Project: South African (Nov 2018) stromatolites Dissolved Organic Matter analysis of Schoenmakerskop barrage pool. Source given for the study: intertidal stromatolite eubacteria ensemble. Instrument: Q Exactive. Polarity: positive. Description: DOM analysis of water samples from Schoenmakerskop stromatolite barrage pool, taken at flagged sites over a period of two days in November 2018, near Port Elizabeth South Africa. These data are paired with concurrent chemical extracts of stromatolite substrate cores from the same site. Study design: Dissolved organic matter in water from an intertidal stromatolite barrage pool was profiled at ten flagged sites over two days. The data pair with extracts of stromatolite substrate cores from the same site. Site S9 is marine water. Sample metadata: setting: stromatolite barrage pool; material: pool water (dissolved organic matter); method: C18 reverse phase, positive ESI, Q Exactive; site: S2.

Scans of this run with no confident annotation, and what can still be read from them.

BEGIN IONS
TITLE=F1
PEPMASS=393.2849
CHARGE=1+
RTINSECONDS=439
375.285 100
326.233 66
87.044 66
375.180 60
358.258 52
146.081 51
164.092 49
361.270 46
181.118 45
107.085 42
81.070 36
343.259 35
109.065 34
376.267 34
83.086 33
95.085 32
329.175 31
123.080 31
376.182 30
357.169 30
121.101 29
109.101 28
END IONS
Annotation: Low-mass fragments fit 164.092 C6H14NO4+, 146.081 C6H12NO3+, 107.085 C8H11+, 87.044 C4H7O2+, 81.070 C6H9+.

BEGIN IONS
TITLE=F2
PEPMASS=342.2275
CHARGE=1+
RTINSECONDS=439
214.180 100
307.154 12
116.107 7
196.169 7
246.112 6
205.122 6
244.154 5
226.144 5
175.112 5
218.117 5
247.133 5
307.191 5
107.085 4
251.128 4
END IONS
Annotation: Best ion formula, uncertain: C18H32NO5+. This scan alone may not settle the call.

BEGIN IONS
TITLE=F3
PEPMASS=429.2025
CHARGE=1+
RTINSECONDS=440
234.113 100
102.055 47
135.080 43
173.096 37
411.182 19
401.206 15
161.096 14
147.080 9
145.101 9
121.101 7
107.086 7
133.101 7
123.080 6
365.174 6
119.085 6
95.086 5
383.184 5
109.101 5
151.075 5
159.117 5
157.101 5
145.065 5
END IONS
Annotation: Losses from the precursor: CO to 401.206. Fragments: 401.206 C22H29N2O5+, 234.113 C13H16NO3+, 173.096 C12H13O+, 161.096 C11H13O+, 135.080 C9H11O+, 102.055 C4H8NO2+. Likely formula C23H28N2O6 ([M+H]+, ion C23H29N2O6+).
Structure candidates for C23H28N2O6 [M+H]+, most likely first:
- CC(C)(c1ccc(OCC(O)CNC=O)cc1)c1ccc(OCC2CNC(=O)O2)cc1 (in silico), p=0.15
- other, p=0.85

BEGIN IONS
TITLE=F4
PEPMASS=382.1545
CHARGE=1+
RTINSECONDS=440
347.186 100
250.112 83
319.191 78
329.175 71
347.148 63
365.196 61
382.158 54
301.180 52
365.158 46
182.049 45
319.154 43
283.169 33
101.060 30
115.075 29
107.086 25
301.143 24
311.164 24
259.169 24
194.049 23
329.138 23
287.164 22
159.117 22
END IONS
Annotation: Losses from the precursor: C5H8O4 to 250.112. Low-mass fragments fit 159.117 C12H15+, 115.075 C6H11O2+, 107.086 C8H11+, 101.060 C5H9O2+.

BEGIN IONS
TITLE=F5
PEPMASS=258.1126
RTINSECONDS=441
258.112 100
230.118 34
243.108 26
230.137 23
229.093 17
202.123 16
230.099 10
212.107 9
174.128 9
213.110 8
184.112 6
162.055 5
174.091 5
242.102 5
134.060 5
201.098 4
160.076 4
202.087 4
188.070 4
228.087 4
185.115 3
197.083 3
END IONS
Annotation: Losses from the precursor: CO to 230.118, CH2O2 to 212.107, C2H2O3 to 184.112. Likely formula C15H15NO3 ([M+H]+, ion C15H16NO3+). This scan alone may not settle the call.
Structure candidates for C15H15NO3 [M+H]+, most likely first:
- COc1cc2c3c(c1)C(C)=CC(C)(C)N3C(=O)C2=O, p=0.15
- 3-(3-formyl-2,5-dimethylpyrrol-1-yl)-4-methylbenzoic acid, Cc1ccc(C(=O)O)cc1-n1c(C)cc(C=O)c1C, p=0.05
- COc1ccc2c3c1C(=O)C(=O)N3C(C)(C)C=C2C, p=0.04
- other, p=0.76

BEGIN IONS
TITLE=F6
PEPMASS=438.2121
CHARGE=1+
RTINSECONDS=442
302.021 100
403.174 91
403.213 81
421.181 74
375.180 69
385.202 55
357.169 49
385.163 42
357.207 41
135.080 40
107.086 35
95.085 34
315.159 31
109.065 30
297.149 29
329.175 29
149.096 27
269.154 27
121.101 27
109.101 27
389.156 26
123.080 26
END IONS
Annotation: Losses from the precursor: H2O + NH3 to 403.174. Fragment formulas: 403.174 C22H27O7+, 375.180 C21H27O6+, 357.169 C21H25O5+. Likely formula C22H28O8 ([M+NH4]+, ion C22H32NO8+).

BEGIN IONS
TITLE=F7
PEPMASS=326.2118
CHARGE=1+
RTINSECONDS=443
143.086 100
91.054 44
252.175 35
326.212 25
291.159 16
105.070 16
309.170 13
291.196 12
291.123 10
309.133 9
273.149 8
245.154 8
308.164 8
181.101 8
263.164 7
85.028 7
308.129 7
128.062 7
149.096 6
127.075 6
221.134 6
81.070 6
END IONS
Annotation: Peaks explained: 252.175 C18H22N+, 143.086 C11H11+, 91.054 C7H7+. [M+H]+ of C21H27NO2, probably Norpropoxyphene, CCC(=O)OC(Cc1ccccc1)(c1ccccc1)C(C)CNC.
Structure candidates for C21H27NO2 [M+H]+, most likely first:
- Norpropoxyphene, CCC(=O)OC(Cc1ccccc1)(c1ccccc1)C(C)CNC, p=0.82
- [3-(dimethylamino)-2-methyl-1,1-diphenylpropyl] propanoate, CCC(=O)OC(c1ccccc1)(c1ccccc1)C(C)CN(C)C, p=0.05
- other, p=0.13

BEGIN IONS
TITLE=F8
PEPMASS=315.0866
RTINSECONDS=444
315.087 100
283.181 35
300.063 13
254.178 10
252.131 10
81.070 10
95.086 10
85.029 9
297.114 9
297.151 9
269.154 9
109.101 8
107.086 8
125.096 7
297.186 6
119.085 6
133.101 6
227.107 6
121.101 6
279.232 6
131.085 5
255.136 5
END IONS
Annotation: Main product ions: 227.107 C15H15O2+, 119.085 C9H11+, 85.029 C4H5O2+, 81.070 C6H9+. Best ion formula, uncertain: C17H15O6+.

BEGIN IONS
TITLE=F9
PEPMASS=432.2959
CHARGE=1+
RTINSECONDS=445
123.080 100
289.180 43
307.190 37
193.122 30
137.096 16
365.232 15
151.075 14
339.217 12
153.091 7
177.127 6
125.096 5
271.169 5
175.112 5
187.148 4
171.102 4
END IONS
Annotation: Main product ions: 193.122 C12H17O2+, 123.080 C8H11O+. Likely formula C22H38O7 ([M+NH4]+, ion C22H42NO7+).
Structure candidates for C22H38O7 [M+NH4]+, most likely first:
- CCC1OC(=O)C(C)C(=O)C(C)CC(C)(OC)CC(C)C(=O)C(C)C(O)C1(C)O, p=0.11
- COC1C(C)CC2(CO2)C(=O)C(C)C(O)C(C)C(C)OC(=O)C(C)C(OC)C1C, p=0.05
- CCC1OC(=O)C(C)C(O)C(C)C2OC3(OC1(C)C(O)C3C)C(C)CC2(C)OC, p=0.04
- other, p=0.80

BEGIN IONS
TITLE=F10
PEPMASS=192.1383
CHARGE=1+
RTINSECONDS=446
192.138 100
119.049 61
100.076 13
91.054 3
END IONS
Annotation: Peaks explained: 119.049 C8H7O+, 100.076 C5H10NO+, 91.054 C7H7+. Tentatively DEET, CCN(CC)C(=O)c1cccc(C)c1 (C12H17NO, [M+H]+).
Structure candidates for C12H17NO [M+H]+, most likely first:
- DEET, CCN(CC)C(=O)c1cccc(C)c1, p=0.60
- other, p=0.40

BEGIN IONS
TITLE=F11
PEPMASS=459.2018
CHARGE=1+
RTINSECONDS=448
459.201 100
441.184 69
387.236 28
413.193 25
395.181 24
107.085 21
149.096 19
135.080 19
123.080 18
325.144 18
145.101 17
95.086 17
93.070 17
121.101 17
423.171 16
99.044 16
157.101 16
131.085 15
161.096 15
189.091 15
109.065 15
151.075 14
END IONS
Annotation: Fragment formulas: 149.096 C10H13O+, 135.080 C9H11O+, 123.080 C8H11O+, 107.085 C8H11+. Best ion formula, uncertain: C25H31O8+.

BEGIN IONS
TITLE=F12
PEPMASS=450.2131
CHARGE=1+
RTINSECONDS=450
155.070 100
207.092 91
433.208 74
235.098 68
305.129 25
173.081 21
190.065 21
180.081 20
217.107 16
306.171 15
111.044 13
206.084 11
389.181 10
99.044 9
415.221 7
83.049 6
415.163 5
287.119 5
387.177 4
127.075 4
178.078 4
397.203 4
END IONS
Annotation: Best ion formula, uncertain: C23H32NO8+. This scan alone may not settle the call.

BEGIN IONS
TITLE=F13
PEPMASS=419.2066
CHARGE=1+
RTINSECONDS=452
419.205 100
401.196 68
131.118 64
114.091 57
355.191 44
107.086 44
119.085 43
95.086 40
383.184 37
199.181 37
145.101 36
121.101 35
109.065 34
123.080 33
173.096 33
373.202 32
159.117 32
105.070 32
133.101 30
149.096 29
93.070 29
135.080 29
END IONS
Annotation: Losses from the precursor: H2O to 401.196, CH2O2 to 373.202, CH2O2 + H2O to 355.191. Peaks explained: 401.196 C23H29O6+, 355.191 C22H27O4+, 145.101 C11H13+, 119.085 C9H11+, 107.086 C8H11+, 95.086 C7H11+. Best ion formula, uncertain: C23H31O7+.

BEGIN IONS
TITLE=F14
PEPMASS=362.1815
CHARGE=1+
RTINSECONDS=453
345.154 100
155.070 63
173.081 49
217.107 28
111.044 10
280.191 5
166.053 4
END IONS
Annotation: Losses from the precursor: NH3 to 345.154. Main product ions: 345.154 C16H25O8+, 217.107 C10H17O5+, 173.081 C8H13O4+, 155.070 C8H11O3+. Tentatively 1,4,11,14-tetraoxacycloicosane-5,10,15,20-tetrone, O=C1CCCCC(=O)OCCOC(=O)CCCCC(=O)OCCO1 (C16H24O8, [M+NH4]+). Likely class: Carboxylic acids and derivatives.
Structure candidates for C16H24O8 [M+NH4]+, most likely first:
- 1,4,11,14-tetraoxacycloicosane-5,10,15,20-tetrone, O=C1CCCCC(=O)OCCOC(=O)CCCCC(=O)OCCO1, p=0.54
- 1,6,11,16-tetraoxacycloicosane-2,5,12,15-tetrone, O=C1CCC(=O)OCCCCOC(=O)CCC(=O)OCCCCO1, p=0.03
- other, p=0.43

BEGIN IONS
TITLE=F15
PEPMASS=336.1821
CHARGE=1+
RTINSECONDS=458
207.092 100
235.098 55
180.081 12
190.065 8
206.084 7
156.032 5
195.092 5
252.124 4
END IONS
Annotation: Fragments: 252.124 C14H14N5+, 235.098 C14H11N4+, 207.092 C14H11N2+, 195.092 C13H11N2+, 190.065 C14H8N+, 180.081 C13H10N+. [M+H]+ of C19H21N5O, probably N-[[4-[2-(2H-tetrazol-5-yl)phenyl]phenyl]methyl]pentanamide, CCCCC(=O)NCc1ccc(-c2ccccc2-c2nn[nH]n2)cc1. Likely class: Benzene and substituted derivatives.
Structure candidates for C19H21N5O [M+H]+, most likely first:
- N-[[4-[2-(2H-tetrazol-5-yl)phenyl]phenyl]methyl]pentanamide, CCCCC(=O)NCc1ccc(-c2ccccc2-c2nn[nH]n2)cc1, p=0.74
- other, p=0.26
